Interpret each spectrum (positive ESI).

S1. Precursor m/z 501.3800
501.3772 999 C26H54NaO7+ (precursor)
485.3270 100
177.1124 25
133.0861 68
109.1015 22 C8H13+
95.0856 33 C7H11+
89.0599 166
87.0444 67 C4H7O2+
85.1014 34 C6H13+
81.0701 27 C6H9+
74.0968 43
71.0860 49 C5H11+
69.0704 25 C5H9+
57.0705 66 C4H9+
-> Tentative composition C26H54NaO7+. This ion alone may not settle the call. Confidence 0.64. Retention time: 294 s.

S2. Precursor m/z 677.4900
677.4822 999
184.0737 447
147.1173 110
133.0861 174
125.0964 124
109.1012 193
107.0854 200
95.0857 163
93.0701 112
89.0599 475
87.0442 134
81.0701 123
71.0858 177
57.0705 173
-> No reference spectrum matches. No formula scored well. By mass alone: 147.1173 C11H15+, 109.1012 C8H13+, 107.0854 C8H11+, 95.0857 C7H11+, 93.0701 C7H9+, 89.0599 C4H9O2+, 87.0442 C4H7O2+, 81.0701 C6H9+, 71.0858 C5H11+, 57.0705 C4H9+. Possible markers: 89.0599 (polyethylene glycol unit). Retention time: 294 s.

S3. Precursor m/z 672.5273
177.1124 151 C8H17O4+
134.0895 34
133.0861 552 C6H13O3+
117.0911 73 C6H13O2+
99.1170 40 C7H15+
97.1014 35
90.0632 35
89.0599 999 C4H9O2+
87.0443 83 C4H7O2+
85.1014 240 C6H13+
73.0652 75 C4H9O+
71.0859 362 C5H11+
69.0703 34
57.0705 316 C4H9+
-> [M+NH4]+ of C34H70O11; a weak lead is CCCCCCCCCCCCCCOCCOCCOCCOCCOCCOCCOCCOCCOCCOCCO or something close to it. Class: Organooxygen compounds. Confidence 0.59. Retention time: 294 s.
Ranked candidates for C34H70O11 [M+NH4]+: CCCCCCCCCCCCCCOCCOCCOCCOCCOCCOCCOCCOCCOCCOCCO 0.59 | other 0.41

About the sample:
Organism: Homo sapiens
Acquired on: Q Exactive
Sample metadata: method: C18 reverse phase, positive ESI, Q Exactive; extract: ethanol-water (9:1); material: feces; time: day 7
Keywords: SEED, untargeted metabolomics, fecal
Accession: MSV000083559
